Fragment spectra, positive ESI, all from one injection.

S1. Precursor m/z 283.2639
69.0722 156
79.0539 190 C6H7+
80.0598 140
81.0705 382 C6H9+
83.0865 588 C6H11+
85.1023 146 C6H13+
88.0766 522
93.0701 537 C7H9+
95.0863 507 C7H11+
97.0658 366 C6H9O+
97.1035 498
102.0917 625
107.0856 956 C8H11+
109.1017 403 C8H13+
111.0802 273 C7H11O+
111.1167 221 C8H15+
116.1079 241
121.1013 999 C9H13+
123.1170 151 C9H15+
125.0979 190 C8H13O+
135.1169 987 C10H15+
136.1221 119
139.1119 278 C9H15O+
149.1339 862 C11H17+
153.1289 173 C10H17O+
158.1522 116
163.1484 658
177.1635 302
Call: C18H35O2+; most likely C18H34O2 as [M+H]+. No structure assigned. Eluted at 8.6 min.

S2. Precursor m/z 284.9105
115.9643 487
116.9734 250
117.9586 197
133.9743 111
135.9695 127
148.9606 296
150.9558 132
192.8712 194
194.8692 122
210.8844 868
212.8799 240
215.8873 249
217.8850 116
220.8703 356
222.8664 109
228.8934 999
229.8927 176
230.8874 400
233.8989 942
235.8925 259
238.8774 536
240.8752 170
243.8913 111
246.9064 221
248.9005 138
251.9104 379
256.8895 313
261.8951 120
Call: Reads as inorganic or metal-containing ion. Eluted at 10.4 min.

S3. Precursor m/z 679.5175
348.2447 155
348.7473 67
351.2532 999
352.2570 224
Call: Probably MG 16:1, C19H36O4, as [2M+Na]+. This ion alone may not settle the call. Eluted at 7.5 min.

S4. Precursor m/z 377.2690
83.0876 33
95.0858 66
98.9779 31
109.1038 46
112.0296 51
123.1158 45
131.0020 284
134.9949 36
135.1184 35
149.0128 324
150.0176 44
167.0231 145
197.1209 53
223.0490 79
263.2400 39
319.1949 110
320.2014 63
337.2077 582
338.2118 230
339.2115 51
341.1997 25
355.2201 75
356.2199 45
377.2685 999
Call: The ion is C21H38NaO4+. This ion alone may not settle the call. Much of the strong signal is not assigned to this ion. Eluted at 7.6 min.

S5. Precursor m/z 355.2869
67.0561 172 C5H7+
79.0563 123
81.0713 590 C6H9+
83.0867 160 C6H11+
91.0552 181 C7H7+
93.0707 248 C7H9+
95.0866 999 C7H11+
96.0907 76
97.1023 155 C7H13+
105.0708 197 C8H9+
107.0868 258 C8H11+
109.1020 781 C8H13+
111.0819 80 C7H11O+
119.0863 307 C9H11+
121.1016 481 C9H13+
123.1178 352 C9H15+
133.1020 448 C10H13+
135.1168 296 C10H15+
137.1327 246 C10H17+
147.1178 392 C11H15+
149.1335 224 C11H17+
151.1479 101 C11H19+
161.1334 372 C12H17+
163.1490 214 C12H19+
175.1490 232 C13H19+
245.2276 436 C18H29+
263.2383 660 C18H31O+
337.2758 237 C21H37O3+
Call: C21H39O4+; most likely C21H38O4 as [M+H]+. No structure assigned. Eluted at 7.6 min.

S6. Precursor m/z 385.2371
75.0275 54
135.1156 61
287.1279 146 C15H20NaO4+
385.2349 999 C22H34NaO4+ precursor
Call: Ion formula probably C22H34NaO4+. Eluted at 8.7 min.
Possible structures for C22H34O4 [M+Na]+ (probability): Diheptyl phthalate, CCCCCCCOC(=O)c1ccccc1C(=O)OCCCCCCC: 0.36 | something else: 0.64

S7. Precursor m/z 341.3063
71.0885 94
79.0548 35 C6H7+
81.0705 94 C6H9+
83.0882 78
85.1023 245 C6H13+
89.0612 44
95.0863 223 C7H11+
97.1011 68 C7H13+
103.0745 52 C5H11O2+
107.0884 36
109.0998 184 C8H13+
111.0806 34 C7H11O+
111.1174 28 C8H15+
117.0912 27 C6H13O2+
121.1033 34
123.1176 74 C9H15+
137.1337 36 C10H17+
149.1317 53 C11H17+
185.0080 35
189.0070 30
267.2650 46
285.2819 169 C18H37O2+
286.2819 36
303.2921 39 C18H39O3+
341.3056 999 C21H41O3+ precursor
Call: Probably MG 18:0, C21H42O4, as [M+H-H2O]+. Eluted at 8.5 min.

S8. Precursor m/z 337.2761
67.0564 261
69.0716 122 C5H9+
79.0561 192 C6H7+
81.0714 790 C6H9+
83.0872 132 C6H11+
91.0550 242 C7H7+
93.0714 352 C7H9+
95.0864 999 C7H11+
96.0896 63
97.0656 78 C6H9O+
97.1026 91 C7H13+
105.0702 234 C8H9+
107.0862 277 C8H11+
109.1023 479 C8H13+
110.1056 48
111.0818 50 C7H11O+
119.0862 243 C9H11+
121.1014 193 C9H13+
123.1175 220 C9H15+
133.1011 257 C10H13+
135.1182 133 C10H15+
137.1335 100 C10H17+
147.1173 202 C11H15+
149.1321 68 C11H17+
161.1333 109 C12H17+
175.1489 73 C13H19+
263.2366 97 C18H31O+
337.2765 739 C21H37O3+ precursor
Call: A weak lead: MG 18:2, C21H38O4, [M+H-H2O]+. Eluted at 7.6 min.

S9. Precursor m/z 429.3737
137.0953 59 C9H13O+
149.0959 96 C10H13O+
163.1119 118 C11H15O+
164.0825 121
165.0909 999 C10H13O2+
166.0947 101
175.1120 45 C12H15O+
177.0901 135 C11H13O2+
191.1071 114 C12H15O2+
205.1227 155 C13H17O2+
219.1373 79 C14H19O2+
429.3730 127 C29H49O2+ precursor
Call: C29H49O2+; most likely C29H48O2 as [M+H]+. No structure assigned. Class: Prenol lipids. Eluted at 10.6 min.
Possible structures for C29H48O2 [M+H]+ (probability): C=C(C)CCCC(C)CCCC(C)CCCC1(C)CCc2c(C)c(O)c(C)c(C)c2O1: 0.30 | C=C(C)C(CCC(C)CCCC(C)C)CCC1(C)CCc2c(C)c(O)c(C)c(C)c2O1: 0.03 | something else: 0.67

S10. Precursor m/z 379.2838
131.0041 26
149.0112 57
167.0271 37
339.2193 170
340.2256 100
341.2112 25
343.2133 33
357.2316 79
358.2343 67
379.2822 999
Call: The ion is C21H40NaO4+. This ion alone may not settle the call. Eluted at 8.1 min.

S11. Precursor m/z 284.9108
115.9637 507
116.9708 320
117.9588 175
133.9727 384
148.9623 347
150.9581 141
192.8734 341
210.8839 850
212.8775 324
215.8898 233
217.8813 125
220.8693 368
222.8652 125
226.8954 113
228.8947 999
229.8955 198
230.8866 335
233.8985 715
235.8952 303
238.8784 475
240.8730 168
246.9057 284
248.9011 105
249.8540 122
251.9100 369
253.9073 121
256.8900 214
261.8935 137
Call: Reads as inorganic or metal-containing ion. Eluted at 11.0 min.

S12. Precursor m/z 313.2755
67.0550 51 C5H7+
69.0716 47 C5H9+
71.0870 135 C5H11+
81.0719 304
83.0872 111 C6H11+
84.0900 37
85.1031 160
93.0725 43
95.0875 413
97.1025 52 C7H13+
103.0777 52
107.0879 54
109.1005 225 C8H13+
111.1178 49 C8H15+
117.0900 75 C6H13O2+
121.1048 60
123.1172 128 C9H15+
135.1170 58 C10H15+
137.1323 37 C10H17+
147.1219 54
149.0928 37
149.1346 37
239.2385 72 C16H31O+
257.2487 175 C16H33O2+
275.2576 72 C16H35O3+
313.2762 999 C19H37O3+ precursor
Call: The ion is C19H37O3+. Eluted at 8.0 min.

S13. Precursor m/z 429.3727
149.0948 72 C10H13O+
163.1077 88
164.0833 109
165.0906 999 C10H13O2+
166.0964 107
173.1327 45 C13H17+
175.1091 43
177.0902 172 C11H13O2+
177.1269 43 C12H17O+
179.1050 62 C11H15O2+
191.1064 72 C12H15O2+
205.1227 132 C13H17O2+
219.1409 71
275.2019 66 C18H27O2+
411.3661 45 C29H47O+
429.3746 181 C29H49O2+ precursor
Call: C29H49O2+; most likely C29H48O2 as [M+H]+. No structure assigned. Eluted at 10.6 min.
Possible structures for C29H48O2 [M+H]+ (probability): C=C(C)CCCC(C)CCCC(C)CCCC1(C)CCc2c(C)c(O)c(C)c(C)c2O1: 0.30 | C=C(C)C(CCC(C)CCCC(C)C)CCC1(C)CCc2c(C)c(O)c(C)c(C)c2O1: 0.03 | something else: 0.67

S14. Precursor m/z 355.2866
67.0562 150
79.0557 109 C6H7+
81.0713 543 C6H9+
83.0871 107 C6H11+
91.0554 151 C7H7+
93.0710 256 C7H9+
95.0866 999 C7H11+
97.1021 95 C7H13+
105.0710 185 C8H9+
107.0862 293 C8H11+
109.1019 714 C8H13+
119.0863 289 C9H11+
121.1018 413 C9H13+
123.1176 387 C9H15+
133.1016 422 C10H13+
135.1173 271 C10H15+
137.1329 238 C10H17+
147.1174 422 C11H15+
149.1331 271 C11H17+
151.1486 157 C11H19+
161.1332 356 C12H17+
163.1488 282 C12H19+
175.1487 262 C13H19+
189.1645 127 C14H21+
245.2275 590 C18H29+
263.2382 903 C18H31O+
264.2418 127
337.2761 217 C21H37O3+
Call: C21H39O4+; most likely C21H38O4 as [M+H]+. No structure assigned. Eluted at 7.7 min.

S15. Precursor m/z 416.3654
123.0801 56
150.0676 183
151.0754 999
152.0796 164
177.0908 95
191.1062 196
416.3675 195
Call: Formula candidates: C24H51NO2P+ (score 0.30, explains 85%); C26H46N3O+ (score 0.18, explains 81%). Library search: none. Eluted at 10.4 min.

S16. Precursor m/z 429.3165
116.0169 121 C4H6NOS+
116.0533 60 C5H10NS+
130.0505 41 C5H8NO3+
144.0108 43 C5H6NO2S+
268.3014 335 C18H38N+
269.3027 91
280.3028 81 C19H38N+
283.2456 41 C18H35S+
292.3016 56 C20H38N+
309.2625 99 C20H37S+
326.2934 999
327.2926 282
328.2876 67
412.2925 42 C23H42NO3S+
429.3164 324 C23H45N2O3S+ precursor
Call: C23H45N2O3S+; most likely C23H44N2O3S as [M+H]+. No structure assigned. Eluted at 8.7 min.
Possible structures for C23H44N2O3S [M+H]+ (probability): CCCCCCCCCCCCCCCCCC1NC(C(=O)NCC(=O)O)CS1 (in silico): 0.10 | CCCCCCCCC=CCCCCCCCCNC(CS)C(=O)NCC(=O)O (in silico): 0.07 | something else: 0.83

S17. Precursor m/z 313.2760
69.0715 64 C5H9+
71.0890 77
81.0712 86 C6H9+
83.0875 109
85.1041 85
89.0600 88
95.0876 352
97.1030 69 C7H13+
103.0762 70 C5H11O2+
109.1004 170 C8H13+
123.1164 46 C9H15+
239.2366 73 C16H31O+
257.2486 217 C16H33O2+
313.2756 999 C19H37O3+ precursor
Call: The ion is C19H37O3+. Eluted at 7.8 min.

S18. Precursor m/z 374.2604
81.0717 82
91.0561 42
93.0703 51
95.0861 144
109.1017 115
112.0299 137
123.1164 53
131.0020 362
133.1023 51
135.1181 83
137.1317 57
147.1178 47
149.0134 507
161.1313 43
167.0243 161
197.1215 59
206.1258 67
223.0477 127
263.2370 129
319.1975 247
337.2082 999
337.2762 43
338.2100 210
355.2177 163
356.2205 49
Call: Low-mass fragments fit 135.1181 C10H15+, 109.1017 C8H13+, 95.0861 C7H11+, 81.0717 C6H9+. Formula: undetermined. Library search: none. Eluted at 7.6 min.

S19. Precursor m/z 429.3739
83.0863 58 C6H11+
95.0852 78 C7H11+
107.0852 55 C8H11+
137.0946 77 C9H13O+
147.1127 58
149.0959 287 C10H13O+
151.0734 57
163.1121 106 C11H15O+
165.0904 999 C10H13O2+
166.0938 77
171.1180 58 C13H15+
173.0963 67 C12H13O+
174.0988 79
175.1100 129 C12H15O+
177.0900 423 C11H13O2+
178.0963 93
179.1106 127
187.1120 104 C13H15O+
190.0961 92
191.1060 220 C12H15O2+
203.1066 959 C13H15O2+
204.1091 150
205.1235 374 C13H17O2+
216.1165 119
217.1248 57 C14H17O2+
219.1348 96
231.1383 189 C15H19O2+
429.3753 245 C29H49O2+ precursor
Call: C29H49O2+; most likely C29H48O2 as [M+H]+. No structure assigned. Eluted at 10.5 min.
Possible structures for C29H48O2 [M+H]+ (probability): Cc1c(C)c2c(c(C)c1O)C=CC(C)(CCCC(C)CCCC(C)CCCC(C)C)O2: 0.30 | C=C(C)C(CCC(C)CCCC(C)C)CCC1(C)CCc2c(C)c(O)c(C)c(C)c2O1: 0.04 | something else: 0.66

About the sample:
Species: Mus musculus
MS platform: impact
Study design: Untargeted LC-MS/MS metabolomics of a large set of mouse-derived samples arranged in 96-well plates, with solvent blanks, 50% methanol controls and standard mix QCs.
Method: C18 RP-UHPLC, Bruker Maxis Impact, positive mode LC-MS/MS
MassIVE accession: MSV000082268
